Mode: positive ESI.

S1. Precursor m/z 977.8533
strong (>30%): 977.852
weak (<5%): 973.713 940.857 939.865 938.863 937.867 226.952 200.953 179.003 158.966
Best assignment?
Reads as siloxane background ion. A better scan would help confirm this. RT 898 s.

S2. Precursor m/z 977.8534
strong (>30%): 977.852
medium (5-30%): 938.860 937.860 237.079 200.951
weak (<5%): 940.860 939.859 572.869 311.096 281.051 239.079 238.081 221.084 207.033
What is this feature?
Reads as siloxane background ion. A better scan would help confirm this. RT 851 s.

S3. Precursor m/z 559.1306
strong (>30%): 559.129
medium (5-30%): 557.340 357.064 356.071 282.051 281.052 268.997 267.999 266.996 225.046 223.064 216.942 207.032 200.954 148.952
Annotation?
Reads as siloxane background ion. A better scan would help confirm this. RT 748 s.

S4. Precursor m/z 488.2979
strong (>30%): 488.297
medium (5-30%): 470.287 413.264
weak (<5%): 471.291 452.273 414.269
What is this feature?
Likely glycocholic acid, CC(CCC(=O)NCC(=O)O)C1CCC2C3C(O)CC4CC(O)CCC4(C)C3CC(O)C12C or a close isomer (C26H43NO6, [M+Na]+). RT 599 s.
Assigned peaks: 488.297: C26H43NNaO6+ precursor; 470.287: C26H41NNaO5+ loss of H2O; 413.264: C24H38NaO4+ loss of C2H5NO2
Ranked candidates for C26H43NO6 [M+Na]+: 0.39 glycocholic acid, CC(CCC(=O)NCC(=O)O)C1CCC2C3C(O)CC4CC(O)CCC4(C)C3CC(O)C12C; 0.11 CC(CCC(=O)NCC(=O)O)C1CCC2C3CC(O)C4CC(O)CCC4(C)C3CC(O)C12C; 0.05 CC(CCC(=O)NCC(=O)O)C1CCC2C3(O)CCC4CC(O)CCC4(C)C3CC(O)C12C; 0.45 something else

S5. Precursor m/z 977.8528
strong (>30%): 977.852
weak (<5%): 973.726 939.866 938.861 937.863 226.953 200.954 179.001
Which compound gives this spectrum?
Reads as siloxane background ion. A better scan would help confirm this. RT 908 s.

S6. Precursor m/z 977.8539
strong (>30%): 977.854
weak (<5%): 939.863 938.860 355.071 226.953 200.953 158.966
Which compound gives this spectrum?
Reads as siloxane background ion. A better scan would help confirm this. RT 844 s.

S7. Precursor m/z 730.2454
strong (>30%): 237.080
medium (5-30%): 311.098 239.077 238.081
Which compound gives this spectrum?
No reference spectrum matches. No formula scored well. RT 863 s.

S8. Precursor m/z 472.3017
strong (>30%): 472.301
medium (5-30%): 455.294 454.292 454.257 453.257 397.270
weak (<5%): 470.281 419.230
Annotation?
Best ion formula, uncertain: C26H43NNaO5+. RT 635 s.

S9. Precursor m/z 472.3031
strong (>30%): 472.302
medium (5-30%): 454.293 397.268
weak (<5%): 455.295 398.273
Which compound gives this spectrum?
Tentatively glycodeoxycholic acid, CC(CCC(=O)NCC(=O)O)C1CCC2C3CCC4CC(O)CCC4(C)C3CC(O)C12C (C26H43NO5, [M+Na]+). RT 650 s.
Assigned peaks: 472.302: C26H43NNaO5+ precursor; 454.293: C26H41NNaO4+ loss of H2O; 397.268: C24H38NaO3+ loss of C2H5NO2
Ranked candidates for C26H43NO5 [M+Na]+: 0.68 glycodeoxycholic acid, CC(CCC(=O)NCC(=O)O)C1CCC2C3CCC4CC(O)CCC4(C)C3CC(O)C12C; 0.04 Glycoursodeoxycholic acid, CC(CCC(=O)NCC(=O)O)C1CCC2C3C(O)CC4CC(O)CCC4(C)C3CCC12C; 0.04 Glycohyodeoxycholic acid, CC(CCC(=O)NCC(=O)O)C1CCC2C3CC(O)C4CC(O)CCC4(C)C3CCC12C; 0.24 something else

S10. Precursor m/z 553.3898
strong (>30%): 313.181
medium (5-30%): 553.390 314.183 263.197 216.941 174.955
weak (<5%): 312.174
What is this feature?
Best ion formula, uncertain: C30H58NaO5S+. RT 849 s.
Assigned peaks: 553.390: C30H58NaO5S+ precursor; 263.197: C15H28NaO2+
Ranked candidates for C30H58O5S [M+Na]+: 0.37 Didodecyl 3,3'-sulphinylbispropionate, CCCCCCCCCCCCOC(=O)CC[S+]([O-])CCC(=O)OCCCCCCCCCCCC; 0.63 something else

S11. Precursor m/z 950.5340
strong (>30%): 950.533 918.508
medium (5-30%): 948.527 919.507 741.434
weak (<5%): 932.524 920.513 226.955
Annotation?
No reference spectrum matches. No formula scored well. Neutral losses: H2O to 932.524, CH4O to 918.508. RT 694 s.

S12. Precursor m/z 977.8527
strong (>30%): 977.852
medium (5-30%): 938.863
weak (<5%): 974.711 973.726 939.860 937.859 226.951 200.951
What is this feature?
Reads as siloxane background ion. A better scan would help confirm this. RT 904 s.

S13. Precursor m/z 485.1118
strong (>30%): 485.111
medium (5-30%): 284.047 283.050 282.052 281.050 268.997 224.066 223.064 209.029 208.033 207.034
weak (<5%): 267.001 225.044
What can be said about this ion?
Reads as siloxane background ion. RT 707 s.

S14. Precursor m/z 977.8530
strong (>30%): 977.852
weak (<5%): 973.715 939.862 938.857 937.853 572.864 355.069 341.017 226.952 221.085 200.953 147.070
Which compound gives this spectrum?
Reads as siloxane background ion. A better scan would help confirm this. RT 913 s.

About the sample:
Sample origin: Streptomyces
Instrument: Bruker maXis ESI Quadrupole TOF
Study design: Extracts of many Streptomyces strains, mostly insect-associated, were profiled by untargeted LC-MS metabolomics to compare chemical diversity. Each run is a different strain grown on agar, so the design is a strain survey without defined replicate groups.
Sample: material: agar culture extract; medium: YPM agar; extract: methanol, solid phase extraction
Repository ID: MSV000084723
